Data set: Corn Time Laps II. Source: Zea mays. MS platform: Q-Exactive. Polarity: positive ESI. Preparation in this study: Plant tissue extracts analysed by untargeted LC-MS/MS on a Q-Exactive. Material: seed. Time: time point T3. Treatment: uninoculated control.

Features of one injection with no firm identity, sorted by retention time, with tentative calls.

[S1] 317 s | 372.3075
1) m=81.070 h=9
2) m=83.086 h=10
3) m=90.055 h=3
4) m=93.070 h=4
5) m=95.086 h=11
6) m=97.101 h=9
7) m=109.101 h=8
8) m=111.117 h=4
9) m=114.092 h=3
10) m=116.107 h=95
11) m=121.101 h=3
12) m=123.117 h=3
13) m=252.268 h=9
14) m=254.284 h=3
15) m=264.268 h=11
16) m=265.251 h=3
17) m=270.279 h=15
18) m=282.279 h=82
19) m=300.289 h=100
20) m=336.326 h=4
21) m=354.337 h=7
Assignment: Small ions: 116.107 C6H14NO+, 109.101 C8H13+, 97.101 C7H13+, 95.086 C7H11+, 83.086 C6H11+, 81.070 C6H9+.

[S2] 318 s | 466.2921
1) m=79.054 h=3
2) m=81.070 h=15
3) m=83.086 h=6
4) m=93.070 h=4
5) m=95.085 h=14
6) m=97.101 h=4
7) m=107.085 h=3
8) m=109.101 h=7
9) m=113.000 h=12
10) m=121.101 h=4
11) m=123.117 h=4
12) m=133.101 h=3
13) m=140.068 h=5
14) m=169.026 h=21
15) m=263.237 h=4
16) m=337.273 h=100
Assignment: Tentatively CCCCCC=CCC=CCCCCCCCC(=O)OCC(O)COP(=O)(O)OC or a related isomer (C22H41O7P, [M+NH4]+). Class: Glycerophospholipids.
Ranked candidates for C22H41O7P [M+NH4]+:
- CCCCCC=CCC=CCCCCCCCC(=O)OCC(O)COP(=O)(O)OC, p=0.52
- CCCCCC=CCC=CCCCCCCCC(=O)OC(CO)COP(=O)(O)OC (in silico), p=0.04
- not listed, p=0.44
Peak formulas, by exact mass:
- 337.273 C21H37O3+
- 169.026 C4H10O5P+
- 123.117 C9H15+
- 113.000 CH6O4P+
- 109.101 C8H13+
- 97.101 C7H13+
- 95.085 C7H11+
- 93.070 C7H9+
- 83.086 C6H11+
- 81.070 C6H9+

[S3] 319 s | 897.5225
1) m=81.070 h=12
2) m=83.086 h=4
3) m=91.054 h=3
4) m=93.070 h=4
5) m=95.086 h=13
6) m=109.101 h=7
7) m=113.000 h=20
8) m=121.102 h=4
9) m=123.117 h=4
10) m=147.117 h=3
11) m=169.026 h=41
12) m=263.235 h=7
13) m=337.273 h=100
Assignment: Best ion formula, uncertain: C44H83O14P2+. Another ion of the same compound would help confirm this.
Peak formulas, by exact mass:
- 337.273 C21H37O3+
- 169.026 C4H10O5P+
- 123.117 C9H15+
- 113.000 CH6O4P+
- 109.101 C8H13+
- 95.086 C7H11+
- 81.070 C6H9+

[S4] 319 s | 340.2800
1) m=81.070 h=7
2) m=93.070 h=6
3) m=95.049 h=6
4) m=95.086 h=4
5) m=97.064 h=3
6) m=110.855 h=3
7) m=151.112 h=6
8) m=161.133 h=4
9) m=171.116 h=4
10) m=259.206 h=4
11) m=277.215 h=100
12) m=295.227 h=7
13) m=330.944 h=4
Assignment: Small ions: 93.070 C7H9+, 81.070 C6H9+.

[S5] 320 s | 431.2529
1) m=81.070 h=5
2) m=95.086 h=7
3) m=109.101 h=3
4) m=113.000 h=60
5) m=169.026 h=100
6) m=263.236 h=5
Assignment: Best ion formula, uncertain: C22H40O6P+. Another ion of the same compound would help confirm this.
Peak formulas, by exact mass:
- 263.236 C18H31O+
- 169.026 C4H10O5P+
- 113.000 CH6O4P+
- 95.086 C7H11+
- 81.070 C6H9+

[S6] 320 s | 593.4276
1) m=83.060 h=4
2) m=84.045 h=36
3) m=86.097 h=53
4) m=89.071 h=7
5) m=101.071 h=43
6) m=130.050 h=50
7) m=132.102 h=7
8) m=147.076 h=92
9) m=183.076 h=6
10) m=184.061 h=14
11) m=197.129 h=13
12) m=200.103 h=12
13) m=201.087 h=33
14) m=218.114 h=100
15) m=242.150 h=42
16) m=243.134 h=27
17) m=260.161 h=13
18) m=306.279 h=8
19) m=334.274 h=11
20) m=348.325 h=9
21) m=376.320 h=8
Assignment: Best ion formula, uncertain: C32H57N4O6+.
Peak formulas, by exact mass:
- 376.320 C24H42NO2+
- 348.325 C23H42NO+
- 334.274 C21H36NO2+
- 306.279 C20H36NO+
- 260.161 C11H22N3O4+
- 243.134 C11H19N2O4+
- 242.150 C11H20N3O3+
- 218.114 C8H16N3O4+
- 201.087 C8H13N2O4+
- 200.103 C8H14N3O3+
- 197.129 C10H17N2O2+
- 184.061 C8H10NO4+
- 183.076 C8H11N2O3+
- 147.076 C5H11N2O3+
- 132.102 C6H14NO2+
- 130.050 C5H8NO3+
- 101.071 C4H9N2O+
- 89.071 C3H9N2O+
- 86.097 C5H12N+
- 84.045 C4H6NO+

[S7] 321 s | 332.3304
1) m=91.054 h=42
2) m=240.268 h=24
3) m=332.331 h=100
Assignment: Tentatively Benzyl-dimethyl-tetradecylammonium, CCCCCCCCCCCCCC[N+](C)(C)Cc1ccccc1 or a related isomer (C23H42N, [M]+). Class: Benzene and substituted derivatives.
Ranked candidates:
- Benzyl-dimethyl-tetradecylammonium, CCCCCCCCCCCCCC[N+](C)(C)Cc1ccccc1 as [M]+, p=0.60
- N-benzylhexadecan-1-amine, CCCCCCCCCCCCCCCCNCc1ccccc1 as [M+H]+, p=0.04
- Piptamine(antibiotic), CCCCCCCCCCCCCCCN(C)Cc1ccccc1 as [M+H]+, p=0.03
- not listed, p=0.33
Peak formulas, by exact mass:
- 332.331 C23H42N+ (precursor)
- 240.268 C16H34N+ (loss of C7H8)
- 91.054 C7H7+

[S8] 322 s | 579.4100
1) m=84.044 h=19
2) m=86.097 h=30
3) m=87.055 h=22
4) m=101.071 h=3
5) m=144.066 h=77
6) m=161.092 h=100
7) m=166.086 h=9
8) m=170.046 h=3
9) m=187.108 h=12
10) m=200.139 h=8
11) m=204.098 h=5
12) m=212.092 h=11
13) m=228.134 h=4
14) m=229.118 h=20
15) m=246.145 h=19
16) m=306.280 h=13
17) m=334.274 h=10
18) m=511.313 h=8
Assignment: Best ion formula, uncertain: C31H55N4O6+. Another ion of the same compound would help confirm this.
Peak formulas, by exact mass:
- 334.274 C21H36NO2+
- 306.280 C20H36NO+
- 246.145 C10H20N3O4+
- 229.118 C10H17N2O4+
- 212.092 C10H14NO4+
- 204.098 C7H14N3O4+
- 200.139 C9H18N3O2+
- 187.108 C8H15N2O3+
- 166.086 C9H12NO2+
- 161.092 C6H13N2O3+
- 144.066 C6H10NO3+
- 87.055 C3H7N2O+
- 86.097 C5H12N+
- 84.044 C4H6NO+

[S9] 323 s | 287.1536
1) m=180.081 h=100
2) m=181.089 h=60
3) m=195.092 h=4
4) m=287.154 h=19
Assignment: C20H19N2+; most likely C20H18N2 as [M+H]+. No structure assigned.
Peak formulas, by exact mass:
- 287.154 C20H19N2+ (precursor)
- 181.089 C13H11N+•
- 180.081 C13H10N+

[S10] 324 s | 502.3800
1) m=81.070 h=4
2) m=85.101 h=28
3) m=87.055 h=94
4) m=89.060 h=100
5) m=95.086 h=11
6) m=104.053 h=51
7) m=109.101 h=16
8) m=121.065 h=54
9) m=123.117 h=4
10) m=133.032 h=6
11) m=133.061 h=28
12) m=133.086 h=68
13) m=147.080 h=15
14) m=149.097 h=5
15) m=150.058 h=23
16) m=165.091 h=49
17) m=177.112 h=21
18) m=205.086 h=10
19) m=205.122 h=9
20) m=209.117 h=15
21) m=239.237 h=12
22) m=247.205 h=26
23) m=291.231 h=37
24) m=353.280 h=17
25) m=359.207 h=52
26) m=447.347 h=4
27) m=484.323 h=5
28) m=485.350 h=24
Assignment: Small ions: 133.086 C6H13O3+, 121.065 C8H9O+, 109.101 C8H13+, 95.086 C7H11+, 89.060 C4H9O2+, 87.055 C3H7N2O+, 85.101 C6H13+. Commonly read as 133.086 (polyethylene glycol unit), 89.060 (polyethylene glycol unit), though other structures fit.

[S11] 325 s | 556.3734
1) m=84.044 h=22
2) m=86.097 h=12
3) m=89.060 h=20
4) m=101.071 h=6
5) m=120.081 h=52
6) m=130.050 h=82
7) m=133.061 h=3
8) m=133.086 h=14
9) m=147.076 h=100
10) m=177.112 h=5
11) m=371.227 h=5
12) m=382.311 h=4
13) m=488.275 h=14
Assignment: Best ion formula, uncertain: C32H50N3O5+.
Ranked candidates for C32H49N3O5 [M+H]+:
- CCCCCC=CCC=CCCCCCCCC(=O)NC(Cc1ccccc1)C(=O)NC(CCC(N)=O)C(=O)O (in silico), p=0.09
- CCCCCC=CCC=CCCCCCCCC(=O)NC(CCC(N)=O)C(=O)NC(Cc1ccccc1)C(=O)O (in silico), p=0.05
- not listed, p=0.86
Peak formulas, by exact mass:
- 382.311 C26H40NO+
- 147.076 C5H11N2O3+
- 130.050 C5H8NO3+
- 120.081 C8H10N+
- 101.071 C4H9N2O+
- 86.097 C5H12N+
- 84.044 C4H6NO+

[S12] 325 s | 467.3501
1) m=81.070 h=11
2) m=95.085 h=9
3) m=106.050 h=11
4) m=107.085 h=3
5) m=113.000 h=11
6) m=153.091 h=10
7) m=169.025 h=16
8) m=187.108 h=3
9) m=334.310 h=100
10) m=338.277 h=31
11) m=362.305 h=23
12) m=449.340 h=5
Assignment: C26H47N2O5+; most likely C26H46N2O5 as [M+H]+. No structure assigned. Class: Carboxylic acids and derivatives.
Ranked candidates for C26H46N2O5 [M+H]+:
- CCCCCC=CCC=CCCCCCCCC(=O)NC(C(=O)NC(CO)C(=O)O)C(C)C (in silico), p=0.13
- CCCCCC=CCC=CCCCCCCCC(=O)NC(CO)C(=O)NC(C(=O)O)C(C)C (in silico), p=0.06
- not listed, p=0.81
Peak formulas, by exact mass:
- 449.340 C26H45N2O4+ (loss of H2O)
- 362.305 C23H40NO2+
- 334.310 C22H40NO+
- 153.091 C9H13O2+
- 106.050 C3H8NO3+
- 95.085 C7H11+
- 81.070 C6H9+

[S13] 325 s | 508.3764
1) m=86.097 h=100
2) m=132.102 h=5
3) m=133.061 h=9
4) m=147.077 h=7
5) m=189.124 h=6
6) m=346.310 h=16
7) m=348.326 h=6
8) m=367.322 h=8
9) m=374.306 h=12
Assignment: Best ion formula, uncertain: C28H50N3O5+. Class: Carboxylic acids and derivatives.
Peak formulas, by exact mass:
- 374.306 C24H40NO2+
- 367.322 C23H43O3+
- 348.326 C23H42NO+
- 346.310 C23H40NO+
- 189.124 C8H17N2O3+
- 147.077 C5H11N2O3+
- 133.061 C4H9N2O3+
- 132.102 C6H14NO2+
- 86.097 C5H12N+

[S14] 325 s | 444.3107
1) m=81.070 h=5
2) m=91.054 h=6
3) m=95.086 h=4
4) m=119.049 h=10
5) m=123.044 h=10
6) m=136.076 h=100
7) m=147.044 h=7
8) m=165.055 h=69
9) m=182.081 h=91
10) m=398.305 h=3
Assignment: Tentatively the lipid FA 18:2 amide of tyrosine (C27H41NO4, [M+H]+).
Peak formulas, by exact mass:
- 182.081 C9H12NO3+
- 165.055 C9H9O3+
- 147.044 C9H7O2+
- 136.076 C8H10NO+
- 123.044 C7H7O2+
- 119.049 C8H7O+
- 95.086 C7H11+
- 91.054 C7H7+
- 81.070 C6H9+

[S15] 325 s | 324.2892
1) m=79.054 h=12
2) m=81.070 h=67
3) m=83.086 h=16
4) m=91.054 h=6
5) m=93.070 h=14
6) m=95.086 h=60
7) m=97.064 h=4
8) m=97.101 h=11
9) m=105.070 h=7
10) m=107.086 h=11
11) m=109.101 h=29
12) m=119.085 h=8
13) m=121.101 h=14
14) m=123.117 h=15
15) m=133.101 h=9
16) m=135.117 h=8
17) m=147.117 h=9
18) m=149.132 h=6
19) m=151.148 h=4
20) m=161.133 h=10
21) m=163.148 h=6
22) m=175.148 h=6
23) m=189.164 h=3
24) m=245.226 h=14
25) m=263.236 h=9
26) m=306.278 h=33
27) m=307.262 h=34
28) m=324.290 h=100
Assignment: C20H38NO2+; most likely C20H37NO2 as [M+H]+. No structure assigned.
Peak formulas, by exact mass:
- 324.290 C20H38NO2+ (precursor)
- 307.262 C20H35O2+ (loss of NH3)
- 306.278 C20H36NO+ (loss of H2O)
- 263.236 C18H31O+ (loss of C2H7NO)
- 245.226 C18H29+ (loss of C2H9NO2)
- 175.148 C13H19+
- 163.148 C12H19+
- 161.133 C12H17+
- 151.148 C11H19+
- 149.132 C11H17+
- 147.117 C11H15+
- 135.117 C10H15+
- 133.101 C10H13+
- 123.117 C9H15+
- 121.101 C9H13+
- 119.085 C9H11+
- 109.101 C8H13+
- 107.086 C8H11+
- 105.070 C8H9+
- 97.101 C7H13+
- 97.064 C6H9O+
- 95.086 C7H11+
- 93.070 C7H9+
- 91.054 C7H7+
- 83.086 C6H11+
- 81.070 C6H9+
- 79.054 C6H7+

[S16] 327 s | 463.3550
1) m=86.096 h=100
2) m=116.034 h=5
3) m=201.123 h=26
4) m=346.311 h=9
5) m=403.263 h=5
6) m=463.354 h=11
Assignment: Small ions: 116.034 C4H6NO3+, 86.096 C5H12N+. Commonly read as 86.096 (leucine or isoleucine immonium), though other structures fit. Ranked ion formulas (unconfirmed): C27H47N2O4+, score 0.13.

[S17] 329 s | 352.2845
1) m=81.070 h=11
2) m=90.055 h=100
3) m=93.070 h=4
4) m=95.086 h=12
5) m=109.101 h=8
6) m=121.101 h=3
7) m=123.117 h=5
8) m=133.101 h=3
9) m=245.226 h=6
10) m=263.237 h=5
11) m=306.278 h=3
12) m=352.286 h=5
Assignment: Tentatively the lipid FA 18:2 amide of alanine (C21H37NO3, [M+H]+).
Peak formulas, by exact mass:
- 352.286 C21H38NO3+ (precursor)
- 263.237 C18H31O+ (loss of C3H7NO2)
- 245.226 C18H29+
- 123.117 C9H15+
- 109.101 C8H13+
- 95.086 C7H11+
- 93.070 C7H9+
- 90.055 C3H8NO2+
- 81.070 C6H9+

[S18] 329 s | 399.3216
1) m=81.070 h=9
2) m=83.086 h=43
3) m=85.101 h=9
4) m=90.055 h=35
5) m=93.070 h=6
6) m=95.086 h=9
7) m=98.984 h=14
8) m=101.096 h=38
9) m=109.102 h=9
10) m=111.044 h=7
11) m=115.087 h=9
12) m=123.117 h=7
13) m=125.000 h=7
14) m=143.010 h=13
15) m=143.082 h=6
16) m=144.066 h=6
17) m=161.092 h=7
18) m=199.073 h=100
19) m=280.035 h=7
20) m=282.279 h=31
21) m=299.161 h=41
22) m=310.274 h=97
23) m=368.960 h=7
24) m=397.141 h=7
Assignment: Best ion formula, uncertain: C22H43N2O4+.
Peak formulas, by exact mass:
- 310.274 C19H36NO2+ (loss of C3H7NO2)
- 282.279 C18H36NO+
- 161.092 C6H13N2O3+
- 144.066 C6H10NO3+
- 143.082 C6H11N2O2+
- 123.117 C9H15+
- 115.087 C5H11N2O+
- 111.044 C6H7O2+
- 109.102 C8H13+
- 101.096 C6H13O+
- 95.086 C7H11+
- 93.070 C7H9+
- 90.055 C3H8NO2+
- 85.101 C6H13+
- 83.086 C6H11+
- 81.070 C6H9+

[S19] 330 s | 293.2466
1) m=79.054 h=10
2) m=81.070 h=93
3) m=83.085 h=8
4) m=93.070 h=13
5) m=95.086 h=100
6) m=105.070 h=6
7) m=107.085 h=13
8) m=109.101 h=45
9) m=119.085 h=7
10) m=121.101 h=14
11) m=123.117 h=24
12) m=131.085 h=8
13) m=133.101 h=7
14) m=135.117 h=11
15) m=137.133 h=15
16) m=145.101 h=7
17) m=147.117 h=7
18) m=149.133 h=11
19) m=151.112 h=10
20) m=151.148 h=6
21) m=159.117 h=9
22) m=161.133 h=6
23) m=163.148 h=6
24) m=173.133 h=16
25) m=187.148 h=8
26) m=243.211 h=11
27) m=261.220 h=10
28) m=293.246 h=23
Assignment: Tentatively the lipid FA 18:3 methyl ester (C19H32O2, [M+H]+).
Peak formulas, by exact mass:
- 293.246 C19H33O2+ (precursor)
- 261.220 C18H29O+ (loss of CH4O)
- 243.211 C18H27+ (loss of CH6O2)
- 163.148 C12H19+
- 161.133 C12H17+
- 159.117 C12H15+
- 151.148 C11H19+
- 151.112 C10H15O+
- 149.133 C11H17+
- 147.117 C11H15+
- 145.101 C11H13+
- 137.133 C10H17+
- 135.117 C10H15+
- 133.101 C10H13+
- 131.085 C10H11+
- 123.117 C9H15+
- 121.101 C9H13+
- 119.085 C9H11+
- 109.101 C8H13+
- 107.085 C8H11+
- 105.070 C8H9+
- 95.086 C7H11+
- 93.070 C7H9+
- 83.085 C6H11+
- 81.070 C6H9+
- 79.054 C6H7+
